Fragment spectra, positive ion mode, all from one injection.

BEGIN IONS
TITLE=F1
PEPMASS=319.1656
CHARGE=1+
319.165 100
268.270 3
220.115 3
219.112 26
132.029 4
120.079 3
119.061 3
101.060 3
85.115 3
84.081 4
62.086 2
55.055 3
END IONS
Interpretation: Tentative composition C17H23N2O4+. Estimated probability 0.67. tR 2.2 min.
Peak assignments: 55.055 C4H7+; 84.081 C5H10N+; 101.060 C5H9O2+; 119.061 C7H7N2+; 132.029 C4H6NO4+ (loss of C13H17N); 219.112 C12H15N2O2+ (loss of C5H8O2); 319.165 C17H23N2O4+ (precursor)

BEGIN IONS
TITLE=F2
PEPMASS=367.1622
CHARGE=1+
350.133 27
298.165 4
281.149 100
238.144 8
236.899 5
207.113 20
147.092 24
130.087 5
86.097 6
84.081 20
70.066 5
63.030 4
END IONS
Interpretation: Tentative composition C16H23N4O6+. This scan alone may not settle the call. Estimated probability 0.77. tR 2.3 min.
Peak assignments: 70.066 C4H8N+; 84.081 C5H10N+; 86.097 C5H12N+; 130.087 C6H12NO2+; 147.092 C9H11N2+; 207.113 C11H15N2O2+ (loss of C5H8N2O4); 238.144 C13H20NO3+ (loss of C3H3N3O3); 281.149 C14H21N2O4+ (loss of C2H2N2O2); 350.133 C16H20N3O6+ (loss of NH3)

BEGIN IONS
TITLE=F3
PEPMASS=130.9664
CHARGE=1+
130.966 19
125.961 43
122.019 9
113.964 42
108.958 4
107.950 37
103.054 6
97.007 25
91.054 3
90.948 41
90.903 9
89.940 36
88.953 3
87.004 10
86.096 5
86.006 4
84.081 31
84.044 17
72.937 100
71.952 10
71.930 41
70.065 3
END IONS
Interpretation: Likely inorganic or metal-containing ion. Estimated probability 0.80. tR 2.3 min.

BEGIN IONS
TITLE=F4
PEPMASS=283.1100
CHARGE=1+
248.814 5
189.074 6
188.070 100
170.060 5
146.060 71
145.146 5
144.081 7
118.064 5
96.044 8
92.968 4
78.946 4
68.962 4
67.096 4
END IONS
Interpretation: Candidate ion formulas, none certain: C13H19N2O3S+ 0.64. If right, neutral C13H18N2O3S, [M+H]+. Assuming C13H19N2O3S+: main product ions: 188.070 C11H10NO2+, 170.060 C11H8NO+, 146.060 C9H8NO+, 144.081 C10H10N+, 118.064 C8H8N+, 96.044 C5H6NO+. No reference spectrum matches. tR 2.3 min.

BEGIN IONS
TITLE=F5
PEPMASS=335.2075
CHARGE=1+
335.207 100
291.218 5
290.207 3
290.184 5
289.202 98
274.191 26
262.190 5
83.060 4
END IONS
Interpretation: Precursor loses CH2O2 to 289.202. Candidate ion formulas, none certain: C17H27N4O3+ 0.86; C16H31O7+ 0.13. If right, neutral C17H26N4O3, [M+H]+. Assuming C17H27N4O3+: peaks explained: 291.218 C16H27N4O+, 289.202 C16H25N4O+, 274.191 C16H24N3O+, 262.190 C15H24N3O+. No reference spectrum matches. tR 2.3 min.

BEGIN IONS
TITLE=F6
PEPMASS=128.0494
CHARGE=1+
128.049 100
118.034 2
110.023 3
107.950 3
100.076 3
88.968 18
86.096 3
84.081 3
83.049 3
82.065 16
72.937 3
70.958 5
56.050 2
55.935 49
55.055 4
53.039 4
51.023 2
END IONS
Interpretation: The ion is C9H6N+. Another ion of the same compound would help confirm this. tR 2.3 min.

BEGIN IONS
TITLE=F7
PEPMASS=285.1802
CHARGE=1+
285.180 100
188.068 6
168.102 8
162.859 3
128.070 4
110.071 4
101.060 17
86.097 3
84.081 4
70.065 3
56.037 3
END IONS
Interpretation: Tentative composition C14H25N2O4+. Another ion of the same compound would help confirm this. Estimated probability 0.70. tR 2.3 min.
Peak assignments: 70.065 C4H8N+; 84.081 C5H10N+; 86.097 C5H12N+ (loss of C9H13NO4); 101.060 C5H9O2+ (loss of C9H16N2O2); 128.070 C6H10NO2+ (loss of C8H15NO2); 168.102 C9H14NO2+ (loss of C5H11NO2); 285.180 C14H25N2O4+ (precursor)

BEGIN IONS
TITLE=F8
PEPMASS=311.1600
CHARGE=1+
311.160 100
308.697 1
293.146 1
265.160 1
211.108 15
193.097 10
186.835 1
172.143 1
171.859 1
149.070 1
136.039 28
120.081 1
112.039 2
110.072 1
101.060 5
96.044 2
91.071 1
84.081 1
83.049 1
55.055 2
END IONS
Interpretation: Tentative composition C15H23N2O5+. This scan alone may not settle the call. Estimated probability 0.74. tR 2.3 min.
Peak assignments: 55.055 C4H7+; 84.081 C5H10N+; 96.044 C5H6NO+; 101.060 C5H9O2+; 112.039 C5H6NO2+ (loss of C10H17NO3); 136.039 C7H6NO2+ (loss of C8H17NO3); 193.097 C10H13N2O2+ (loss of C5H10O3); 211.108 C10H15N2O3+ (loss of C5H8O2); 311.160 C15H23N2O5+ (precursor)

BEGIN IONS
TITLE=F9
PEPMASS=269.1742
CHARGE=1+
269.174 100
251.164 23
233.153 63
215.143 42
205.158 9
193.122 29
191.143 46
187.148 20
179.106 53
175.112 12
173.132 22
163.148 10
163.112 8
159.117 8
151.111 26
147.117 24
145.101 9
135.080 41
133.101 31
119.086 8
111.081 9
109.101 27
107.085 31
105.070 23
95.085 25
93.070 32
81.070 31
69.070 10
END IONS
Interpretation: Precursor loses H2O to 251.164, 2 H2O to 233.153, 3 H2O to 215.143, CH2O2 + H2O to 205.158. Fragments with one fitting formula: 163.148 C12H19+, 163.112 C11H15O+, 147.117 C11H15+, 133.101 C10H13+, 119.086 C9H11+, 111.081 C7H11O+, 109.101 C8H13+, 107.085 C8H11+, 105.070 C8H9+, 95.085 C7H11+, 93.070 C7H9+, 81.070 C6H9+, 69.070 C5H9+. No formula scored well. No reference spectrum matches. tR 2.3 min.

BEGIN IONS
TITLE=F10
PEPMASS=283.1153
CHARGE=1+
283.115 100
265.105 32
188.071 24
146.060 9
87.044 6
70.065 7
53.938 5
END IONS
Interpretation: Precursor loses H2O to 265.105. Fragments with one fitting formula: 87.044 C4H7O2+, 70.065 C4H8N+. Often a marker: 70.065 (proline immonium); isomers are possible. Candidate ion formulas, none certain: C13H16N4NaO2+ 0.09. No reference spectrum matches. tR 2.4 min.

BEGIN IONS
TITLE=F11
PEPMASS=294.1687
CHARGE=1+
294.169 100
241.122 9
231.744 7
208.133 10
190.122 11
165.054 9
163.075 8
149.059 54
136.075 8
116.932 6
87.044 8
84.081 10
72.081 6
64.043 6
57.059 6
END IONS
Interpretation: Tentative composition C16H24NO4+. Estimated probability 0.72. tR 2.4 min.
Peak assignments: 72.081 C4H10N+; 84.081 C5H10N+; 87.044 C4H7O2+; 136.075 C8H10NO+ (loss of C8H14O3); 149.059 C9H9O2+ (loss of C7H15NO2); 163.075 C10H11O2+ (loss of C6H13NO2); 165.054 C9H9O3+ (loss of C7H15NO); 190.122 C12H16NO+ (loss of C4H8O3); 208.133 C12H18NO2+ (loss of C4H6O2); 241.122 C16H17O2+ (loss of 2 H2O + NH3); 294.169 C16H24NO4+ (precursor)

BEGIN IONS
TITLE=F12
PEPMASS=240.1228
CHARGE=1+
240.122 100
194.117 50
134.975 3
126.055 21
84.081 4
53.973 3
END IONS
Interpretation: C12H18NO4+; most likely C12H17NO4 as [M+H]+. No structure assigned. Class: Carboxylic acids and derivatives. Estimated probability 0.72. tR 2.4 min.
Peak assignments: 84.081 C5H10N+ (loss of C7H8O4); 126.055 C6H8NO2+ (loss of C6H10O2); 194.117 C11H16NO2+ (loss of CH2O2); 240.122 C12H18NO4+ (precursor)

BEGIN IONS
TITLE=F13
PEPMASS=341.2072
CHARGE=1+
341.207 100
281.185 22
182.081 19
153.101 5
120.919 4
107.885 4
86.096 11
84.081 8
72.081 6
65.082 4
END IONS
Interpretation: Precursor loses C2H4O2 to 281.185. Fragments with one fitting formula: 86.096 C5H12N+, 84.081 C5H10N+, 72.081 C4H10N+. Often a marker: 86.096 (leucine or isoleucine immonium), 84.081 (lysine or pipecolate immonium); isomers are possible. Candidate ion formulas, none certain: C17H29N2O5+ 0.45. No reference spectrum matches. tR 2.4 min.

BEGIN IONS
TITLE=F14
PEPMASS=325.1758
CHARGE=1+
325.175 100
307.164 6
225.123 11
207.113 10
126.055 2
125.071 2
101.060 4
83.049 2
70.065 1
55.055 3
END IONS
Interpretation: C16H25N2O5+; most likely C16H24N2O5 as [M+H]+. No structure assigned. This scan alone may not settle the call. Estimated probability 0.73. tR 2.4 min.
Peak assignments: 55.055 C4H7+; 70.065 C4H8N+; 83.049 C5H7O+; 101.060 C5H9O2+; 125.071 C6H9N2O+; 126.055 C6H8NO2+ (loss of C10H17NO3); 207.113 C11H15N2O2+ (loss of C5H10O3); 225.123 C11H17N2O3+ (loss of C5H8O2); 307.164 C16H23N2O4+ (loss of H2O); 325.175 C16H25N2O5+ (precursor)

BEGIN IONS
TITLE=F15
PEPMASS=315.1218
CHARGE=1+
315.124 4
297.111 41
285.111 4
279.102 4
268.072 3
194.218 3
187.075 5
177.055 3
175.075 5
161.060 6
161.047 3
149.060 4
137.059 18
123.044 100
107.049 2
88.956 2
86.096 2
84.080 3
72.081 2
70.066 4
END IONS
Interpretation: C18H19O5+; most likely C18H18O5 as [M+H]+. No structure assigned. Estimated probability 0.76. tR 2.4 min.
Peak assignments: 123.044 C7H7O2+ (loss of C11H12O3); 137.059 C8H9O2+ (loss of C10H10O3); 161.060 C10H9O2+ (loss of C8H10O3); 175.075 C11H11O2+ (loss of C7H8O3); 187.075 C12H11O2+ (loss of C6H8O3); 279.102 C18H15O3+ (loss of 2 H2O); 285.111 C17H17O4+ (loss of CH2O); 297.111 C18H17O4+ (loss of H2O); 315.124 C18H19O5+ (precursor)

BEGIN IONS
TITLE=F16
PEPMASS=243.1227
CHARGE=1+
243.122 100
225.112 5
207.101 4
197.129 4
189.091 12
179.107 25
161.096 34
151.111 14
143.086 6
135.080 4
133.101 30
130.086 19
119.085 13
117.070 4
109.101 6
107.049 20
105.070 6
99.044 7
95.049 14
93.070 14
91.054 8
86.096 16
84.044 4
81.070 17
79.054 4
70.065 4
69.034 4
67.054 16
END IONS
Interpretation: Precursor loses H2O to 225.112, 3 H2O to 189.091, CH2O2 + H2O to 179.107, C6H10O5 to 81.070. Fragments with one fitting formula: 133.101 C10H13+, 119.085 C9H11+, 109.101 C8H13+, 105.070 C8H9+, 95.049 C6H7O+, 93.070 C7H9+, 91.054 C7H7+, 86.096 C5H12N+, 84.044 C4H6NO+, 81.070 C6H9+, 79.054 C6H7+, 70.065 C4H8N+, 69.034 C4H5O+, 67.054 C5H7+. Often a marker: 91.054 (benzyl or tropylium), 86.096 (leucine or isoleucine immonium); isomers are possible. No formula scored well. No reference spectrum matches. tR 2.4 min.

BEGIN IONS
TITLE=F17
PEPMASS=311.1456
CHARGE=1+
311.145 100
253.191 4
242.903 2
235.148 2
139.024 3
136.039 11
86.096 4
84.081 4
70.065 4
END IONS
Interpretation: Fragments with one fitting formula: 86.096 C5H12N+, 84.081 C5H10N+, 70.065 C4H8N+. Often a marker: 86.096 (leucine or isoleucine immonium), 84.081 (lysine or pipecolate immonium), 70.065 (proline immonium); isomers are possible. No formula scored well. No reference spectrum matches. tR 2.4 min.

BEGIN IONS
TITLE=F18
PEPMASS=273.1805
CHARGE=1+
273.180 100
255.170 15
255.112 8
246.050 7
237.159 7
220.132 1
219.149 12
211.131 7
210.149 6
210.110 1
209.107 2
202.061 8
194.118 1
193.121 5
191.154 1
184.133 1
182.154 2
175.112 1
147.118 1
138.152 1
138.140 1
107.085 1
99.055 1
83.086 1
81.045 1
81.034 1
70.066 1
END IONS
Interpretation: Tentative composition C13H25N2O4+. Estimated probability 0.50. tR 2.4 min.
Peak assignments: 70.066 C4H8N+; 81.034 C5H5O+ (loss of C8H20N2O3); 81.045 C4H5N2+ (loss of C9H20O4); 83.086 C6H11+ (loss of C7H14N2O4); 99.055 C4H7N2O+ (loss of C9H18O3); 107.085 C8H11+ (loss of C5H14N2O4); 147.118 C11H15+ (loss of C2H10N2O4); 175.112 C12H15O+ (loss of CH10N2O3); 182.154 C11H20NO+ (loss of C2H5NO3); 184.133 C10H18NO2+ (loss of C3H7NO2); 191.154 C12H19N2+ (loss of CH6O4); 193.121 C12H17O2+ (loss of CH8N2O2); 194.118 C11H16NO2+ (loss of C2H9NO2); 210.149 C12H20NO2+ (loss of CH5NO2); 219.149 C13H19N2O+ (loss of 3 H2O); 220.132 C13H18NO2+ (loss of 2 H2O + NH3); 237.159 C13H21N2O2+ (loss of 2 H2O); 255.170 C13H23N2O3+ (loss of H2O); 273.180 C13H25N2O4+ (precursor)

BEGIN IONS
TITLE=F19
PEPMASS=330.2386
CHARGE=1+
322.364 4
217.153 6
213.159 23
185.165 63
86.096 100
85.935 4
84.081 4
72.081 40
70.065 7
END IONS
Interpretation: C16H32N3O4+; most likely C16H31N3O4 as [M+H]+. No structure assigned. Estimated probability 0.99. tR 2.4 min.
Candidates for C16H31N3O4 [M+H]+, with the chance of each: 0.11 Leu-Val-Val, CC(C)CC(N)C(=O)NC(C(=O)NC(C(=O)O)C(C)C)C(C)C; 0.05 Ile-Val-Val, CCC(C)C(N)C(=O)NC(C(=O)NC(C(=O)O)C(C)C)C(C)C; 0.05 Val-Ile-Val, CCC(C)C(NC(=O)C(N)C(C)C)C(=O)NC(C(=O)O)C(C)C; 0.03 Val-Leu-Val, CC(C)CC(NC(=O)C(N)C(C)C)C(=O)NC(C(=O)O)C(C)C; 0.76 none of these
Peak assignments: 70.065 C4H8N+; 72.081 C4H10N+; 84.081 C5H10N+; 86.096 C5H12N+; 185.165 C10H21N2O+ (loss of C6H11NO3); 213.159 C11H21N2O2+ (loss of C5H11NO2)

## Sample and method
Species: Mus musculus
Instrument: Q Exactive
Time: pre sleep deprivation
Treatment: BBS (control)
Latitude and longitude as deposited: 42.06 N, 87.67 W
Strain: C57BL/6N
Method: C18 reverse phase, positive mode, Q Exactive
Sleep: sleep deprivation
Extract: methanol-water (1:1)
Material: stool
Data set: ONR Primary - Stool
Tags: sleep, GNPS, ONR, Stool, Metabolomics
